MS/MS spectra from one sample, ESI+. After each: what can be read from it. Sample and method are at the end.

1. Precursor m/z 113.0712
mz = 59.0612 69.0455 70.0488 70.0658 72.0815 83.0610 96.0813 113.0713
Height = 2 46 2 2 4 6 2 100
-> Ion C5H9N2O+, likely [M+H]+ of C5H8N2O; structure open. Confidence 0.84. Elutes at 8.2 min.
Peak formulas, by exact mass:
- 113.0713 precursor
- 83.0610 C4H7N2+
- 70.0658 C4H8N+
- 69.0455 C3H5N2+
- 59.0612 C2H7N2+
Possible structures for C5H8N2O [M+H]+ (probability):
- 0.28 OCCn1ccnc1
- 0.72 not listed

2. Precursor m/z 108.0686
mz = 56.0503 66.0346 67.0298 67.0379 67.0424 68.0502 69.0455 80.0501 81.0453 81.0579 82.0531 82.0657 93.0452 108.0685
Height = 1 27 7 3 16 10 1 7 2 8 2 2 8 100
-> Mass differences fit HCN to 81.0579. Low-mass fragments fit 93.0452 C5H5N2+, 81.0453 C4H5N2+, 80.0501 C5H6N+. Elutes at 8.1 min.

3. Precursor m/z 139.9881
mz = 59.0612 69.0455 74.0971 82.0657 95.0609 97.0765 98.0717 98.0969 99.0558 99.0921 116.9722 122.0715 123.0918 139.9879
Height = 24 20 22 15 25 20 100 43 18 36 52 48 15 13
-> Likely inorganic or metal-containing ion. A better scan would help confirm this. Confidence 0.78. Elutes at 8.2 min.

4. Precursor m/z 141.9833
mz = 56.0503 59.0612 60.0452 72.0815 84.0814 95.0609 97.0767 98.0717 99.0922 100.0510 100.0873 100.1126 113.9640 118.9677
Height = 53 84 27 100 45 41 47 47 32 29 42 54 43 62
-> Likely inorganic or metal-containing ion. A better scan would help confirm this. Confidence 0.78. Elutes at 8.2 min.

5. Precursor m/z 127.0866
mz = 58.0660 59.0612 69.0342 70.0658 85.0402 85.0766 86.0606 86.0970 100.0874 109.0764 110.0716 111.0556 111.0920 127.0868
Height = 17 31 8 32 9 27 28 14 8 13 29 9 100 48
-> Ion C6H11N2O+, likely [M+H]+ of C6H10N2O; structure open. Confidence 0.83. Elutes at 8.2 min.
Peak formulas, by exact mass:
- 127.0868 precursor
- 111.0556 C5H7N2O+
- 109.0764 C6H9N2+
- 86.0606 C4H8NO+
- 85.0766 C4H9N2+
- 85.0402 C3H5N2O+
- 70.0658 C4H8N+
- 69.0342 C4H5O+
- 59.0612 C2H7N2+
- 58.0660 C3H8N+

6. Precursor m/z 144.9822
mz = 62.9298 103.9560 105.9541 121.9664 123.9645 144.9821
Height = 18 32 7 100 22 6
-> Likely inorganic or metal-containing ion. Confidence 0.80. Elutes at 8.2 min.

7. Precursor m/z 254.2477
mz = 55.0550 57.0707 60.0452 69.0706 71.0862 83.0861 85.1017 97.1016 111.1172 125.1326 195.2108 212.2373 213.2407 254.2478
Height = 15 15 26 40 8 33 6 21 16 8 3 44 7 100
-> Ion C16H32NO+, likely [M+H]+ of C16H31NO; structure open. Confidence 0.82. Elutes at 8.2 min.
Peak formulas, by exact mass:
- 254.2478 precursor
- 212.2373 C14H30N+
- 195.2108 C14H27+
- 125.1326 C9H17+
- 111.1172 C8H15+
- 97.1016 C7H13+
- 85.1017 C6H13+
- 83.0861 C6H11+
- 71.0862 C5H11+
- 69.0706 C5H9+
- 60.0452 C2H6NO+
- 57.0707 C4H9+
- 55.0550 C4H7+

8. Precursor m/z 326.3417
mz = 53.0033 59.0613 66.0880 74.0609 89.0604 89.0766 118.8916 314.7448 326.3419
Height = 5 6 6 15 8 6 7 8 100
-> The ion is C21H44NO+. A better scan would help confirm this. Elutes at 8.1 min.

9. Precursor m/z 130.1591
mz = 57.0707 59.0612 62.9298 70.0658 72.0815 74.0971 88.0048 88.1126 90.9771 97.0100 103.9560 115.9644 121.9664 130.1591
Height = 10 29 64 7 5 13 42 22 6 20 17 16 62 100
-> The ion is C8H20N+. Much of the strong signal is not assigned to this ion. Elutes at 8.2 min.

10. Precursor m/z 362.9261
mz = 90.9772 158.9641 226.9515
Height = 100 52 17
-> Reads as salt cluster ion (C5H5O10Na6+). Confidence 0.94. Elutes at 8.2 min.

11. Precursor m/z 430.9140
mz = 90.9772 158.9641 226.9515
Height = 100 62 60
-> Reads as salt cluster ion (C6H6O12Na7+). Confidence 0.84. Elutes at 8.2 min.

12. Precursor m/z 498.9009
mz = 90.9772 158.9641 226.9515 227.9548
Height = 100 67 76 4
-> Reads as salt cluster ion (C7H3O10F6Na6+). Confidence 0.96. Elutes at 8.2 min.

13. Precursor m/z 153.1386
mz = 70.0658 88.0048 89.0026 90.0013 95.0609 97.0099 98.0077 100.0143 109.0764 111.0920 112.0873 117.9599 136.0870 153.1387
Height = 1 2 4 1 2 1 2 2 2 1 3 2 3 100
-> The ion is C9H17N2+. A better scan would help confirm this. Elutes at 8.2 min.

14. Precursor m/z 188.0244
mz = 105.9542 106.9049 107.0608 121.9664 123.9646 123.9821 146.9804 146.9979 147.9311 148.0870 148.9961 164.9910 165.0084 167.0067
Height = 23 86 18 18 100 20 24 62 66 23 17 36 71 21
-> Low-mass fragments fit 107.0608 C6H7N2+. Elutes at 8.2 min.

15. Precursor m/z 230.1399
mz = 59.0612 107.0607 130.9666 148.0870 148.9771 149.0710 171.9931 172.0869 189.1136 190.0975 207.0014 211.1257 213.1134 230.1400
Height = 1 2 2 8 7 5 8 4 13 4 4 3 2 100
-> Best ion formula, uncertain: C12H16N5+. Confidence 0.56. Elutes at 8.2 min.
Peak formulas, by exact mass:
- 230.1400 precursor
- 213.1134 C12H13N4+
- 189.1136 C10H13N4+
- 172.0869 C10H10N3+
- 149.0710 C6H7N5+•
- 148.0870 C8H10N3+
- 107.0607 C6H7N2+
- 59.0612 C2H7N2+

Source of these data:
Sample origin: Homo sapiens
Mass spectrometer: Q Exactive
Study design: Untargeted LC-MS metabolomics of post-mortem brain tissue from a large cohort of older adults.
Material: brain tissue
Project: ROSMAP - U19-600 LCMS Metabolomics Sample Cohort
Keywords: brain
